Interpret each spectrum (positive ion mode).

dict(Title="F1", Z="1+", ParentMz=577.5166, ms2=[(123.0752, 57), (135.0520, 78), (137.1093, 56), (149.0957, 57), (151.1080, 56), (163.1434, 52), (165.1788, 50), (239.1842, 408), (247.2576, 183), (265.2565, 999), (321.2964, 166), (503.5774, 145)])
The ion is C37H69O4+. A better scan would help confirm this. RT = 3314 s

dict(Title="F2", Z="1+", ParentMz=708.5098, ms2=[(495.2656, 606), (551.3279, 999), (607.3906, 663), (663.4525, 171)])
Precursor loses C2H7N to 663.4525. Ranked ion formulas (unconfirmed): C44H71NO4P+ (100% of fragment height). RT = 3446 s

dict(Title="F3", Z="1+", ParentMz=736.5800, ms2=[(184.0231, 999, "C7H6NO5+"), (185.0245, 303), (186.0059, 104)])
Tentatively the lipid PC O-32:0;O (C40H82NO8P, [M+H]+). A better scan would help confirm this. RT = 3491 s

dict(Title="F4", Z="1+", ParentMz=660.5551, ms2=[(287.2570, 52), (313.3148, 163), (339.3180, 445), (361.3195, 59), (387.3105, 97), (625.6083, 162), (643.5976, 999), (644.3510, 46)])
Tentative composition C41H74NO5+. A better scan would help confirm this. Much of the strong signal is not assigned to this ion. RT = 3474 s

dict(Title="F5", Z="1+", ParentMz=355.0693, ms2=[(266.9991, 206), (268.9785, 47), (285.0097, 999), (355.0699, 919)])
Reads as siloxane background ion. RT = 3449 s

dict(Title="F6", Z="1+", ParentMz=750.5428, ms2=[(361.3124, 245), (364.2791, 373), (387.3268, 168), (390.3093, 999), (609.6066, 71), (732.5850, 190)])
Tentative composition C43H77NO7P+. A better scan would help confirm this. RT = 3321 s

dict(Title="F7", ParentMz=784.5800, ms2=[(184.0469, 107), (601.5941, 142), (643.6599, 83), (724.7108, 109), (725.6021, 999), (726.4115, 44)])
Tentative composition C44H83NO8P+. A better scan would help confirm this. Much of the strong signal is not assigned to this ion. RT = 3514 s

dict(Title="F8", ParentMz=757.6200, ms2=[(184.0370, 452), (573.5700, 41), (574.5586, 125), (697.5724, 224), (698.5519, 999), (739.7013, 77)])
The ion is C43H86N2O6P+. A better scan would help confirm this. RT = 3301 s

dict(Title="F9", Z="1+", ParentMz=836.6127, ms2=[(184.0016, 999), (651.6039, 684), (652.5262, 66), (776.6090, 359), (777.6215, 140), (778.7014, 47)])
Tentative composition C46H88NNaO8P+. This ion alone may not settle the call. RT = 3471 s

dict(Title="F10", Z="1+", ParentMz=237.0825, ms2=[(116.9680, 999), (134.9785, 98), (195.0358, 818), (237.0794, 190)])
Probably not a sample metabolite as such: calcium adduct ion, CaC8H21O3S+. RT = 3522 s

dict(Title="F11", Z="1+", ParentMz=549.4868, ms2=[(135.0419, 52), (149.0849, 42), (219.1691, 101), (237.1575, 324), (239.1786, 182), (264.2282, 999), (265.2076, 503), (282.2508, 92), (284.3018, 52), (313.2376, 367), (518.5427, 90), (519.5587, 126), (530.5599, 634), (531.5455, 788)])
The ion is C35H65O4+. A better scan would help confirm this. Much of the strong signal is not assigned to this ion. RT = 3455 s

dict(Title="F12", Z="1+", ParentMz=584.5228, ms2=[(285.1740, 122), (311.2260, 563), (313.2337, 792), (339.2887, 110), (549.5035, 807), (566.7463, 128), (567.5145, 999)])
Tentative composition C35H70NO5+. Much of the strong signal is not assigned to this ion. RT = 3444 s

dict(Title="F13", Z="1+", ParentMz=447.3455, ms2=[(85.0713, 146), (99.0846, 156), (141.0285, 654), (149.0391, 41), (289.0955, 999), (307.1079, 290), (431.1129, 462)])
Tentative composition C28H47O4+. A better scan would help confirm this. Much of the strong signal is not assigned to this ion. RT = 3331 s

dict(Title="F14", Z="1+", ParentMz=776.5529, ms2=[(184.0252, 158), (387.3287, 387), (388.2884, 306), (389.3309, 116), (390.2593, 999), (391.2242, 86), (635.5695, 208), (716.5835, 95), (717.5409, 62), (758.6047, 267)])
Tentative composition C45H79NO7P+. A better scan would help confirm this. RT = 3292 s

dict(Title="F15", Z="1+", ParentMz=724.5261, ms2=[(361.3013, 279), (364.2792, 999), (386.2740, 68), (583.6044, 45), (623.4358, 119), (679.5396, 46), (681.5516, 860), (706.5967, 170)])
The ion is C39H76NNaO7P+. A better scan would help confirm this. RT = 3429 s

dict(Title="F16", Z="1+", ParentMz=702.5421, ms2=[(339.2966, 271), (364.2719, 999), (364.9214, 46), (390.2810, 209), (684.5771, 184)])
Tentative composition C39H77NO7P+. A better scan would help confirm this. RT = 3471 s

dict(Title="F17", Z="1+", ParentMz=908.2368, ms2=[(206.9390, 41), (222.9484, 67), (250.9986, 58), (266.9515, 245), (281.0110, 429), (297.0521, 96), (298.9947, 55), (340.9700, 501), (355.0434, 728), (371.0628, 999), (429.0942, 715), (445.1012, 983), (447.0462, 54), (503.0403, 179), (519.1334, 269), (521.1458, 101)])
Reads as siloxane background ion. A better scan would help confirm this. RT = 3436 s

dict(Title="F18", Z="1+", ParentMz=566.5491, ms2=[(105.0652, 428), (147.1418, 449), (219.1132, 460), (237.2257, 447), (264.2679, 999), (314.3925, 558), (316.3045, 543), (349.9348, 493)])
Likely the lipid Cer 36:1;O2 (C36H71NO3, [M+H]+). RT = 3461 s

dict(Title="F19", Z="1+", ParentMz=619.5283, ms2=[(95.0856, 775, "C7H11+"), (97.1013, 464, "C7H13+"), (107.0856, 222, "C8H11+"), (109.1012, 625, "C8H13+"), (111.1168, 227, "C8H15+"), (121.1012, 487, "C9H13+"), (123.1168, 380, "C9H15+"), (133.1012, 211, "C10H13+"), (135.1168, 363, "C10H15+"), (137.1324, 230, "C10H17+"), (147.1168, 218, "C11H15+"), (149.1324, 250, "C11H17+"), (161.1324, 197, "C12H17+"), (175.1478, 185, "C13H19+"), (527.4817, 939, "C36H63O2+ loss of C3H8O3"), (545.4929, 874, "C36H65O3+ loss of C3H6O2"), (601.5184, 608, "C39H69O4+ loss of H2O"), (619.5288, 999, "C39H71O5+ precursor")])
C39H71O5+; most likely C39H70O5 as [M+H]+. No structure assigned. RT = 3501 s

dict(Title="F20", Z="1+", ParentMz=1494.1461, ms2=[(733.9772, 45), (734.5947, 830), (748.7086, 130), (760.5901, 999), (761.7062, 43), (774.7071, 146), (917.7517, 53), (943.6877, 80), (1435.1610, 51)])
Tentative composition C80H164N2NaO16P2+. This ion alone may not settle the call. Much of the strong signal is not assigned to this ion. RT = 3347 s

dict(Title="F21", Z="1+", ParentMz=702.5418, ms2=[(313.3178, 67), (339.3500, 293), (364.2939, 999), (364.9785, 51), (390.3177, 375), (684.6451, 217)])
The ion is C39H77NO7P+. A better scan would help confirm this. RT = 3411 s

dict(Title="F22", Z="1+", ParentMz=738.5427, ms2=[(361.2811, 299), (378.3016, 999, "C23H40NO3+"), (378.9334, 46), (720.5896, 163)])
C42H77NO7P+; most likely C42H76NO7P as [M+H]+. No structure assigned. Likely class: Glycerophospholipids. A better scan would help confirm this. RT = 3357 s

dict(Title="F23", Z="1+", ParentMz=627.5322, ms2=[(91.0543, 248, "C7H7+"), (93.0699, 127, "C7H9+"), (95.0856, 372, "C7H11+"), (97.1013, 138, "C7H13+"), (105.0699, 210, "C8H9+"), (107.0856, 103, "C8H11+"), (109.1012, 225, "C8H13+"), (117.0698, 92, "C9H9+"), (119.0855, 283, "C9H11+"), (121.1011, 114, "C9H13+"), (123.1167, 116, "C9H15+"), (131.0854, 94, "C10H11+"), (133.1011, 203, "C10H13+"), (147.1167, 103, "C11H15+"), (203.1790, 212, "C15H23+"), (341.3048, 999, "C21H41O3+"), (395.3153, 111, "C24H43O4+"), (627.5333, 322, "C41H71O4+ precursor")])
Tentative composition C41H71O4+. RT = 3343 s

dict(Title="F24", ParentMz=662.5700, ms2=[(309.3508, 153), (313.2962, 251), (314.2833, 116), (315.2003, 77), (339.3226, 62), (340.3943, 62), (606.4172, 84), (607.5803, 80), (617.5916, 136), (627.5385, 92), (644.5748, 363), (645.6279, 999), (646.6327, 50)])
The ion is C41H76NO5+. A better scan would help confirm this. Much of the strong signal is not assigned to this ion. RT = 3467 s

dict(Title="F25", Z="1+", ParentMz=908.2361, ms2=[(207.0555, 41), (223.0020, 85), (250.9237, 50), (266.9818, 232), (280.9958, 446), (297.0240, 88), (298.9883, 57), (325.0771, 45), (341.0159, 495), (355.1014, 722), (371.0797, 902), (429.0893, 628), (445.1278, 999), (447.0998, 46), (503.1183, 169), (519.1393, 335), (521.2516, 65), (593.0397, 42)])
Reads as siloxane background ion. A better scan would help confirm this. RT = 3498 s

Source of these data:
Source: Mus musculus
Mass spectrometer: LTQ Orbitrap Velos
Material: lung
Time: 7 days
Method: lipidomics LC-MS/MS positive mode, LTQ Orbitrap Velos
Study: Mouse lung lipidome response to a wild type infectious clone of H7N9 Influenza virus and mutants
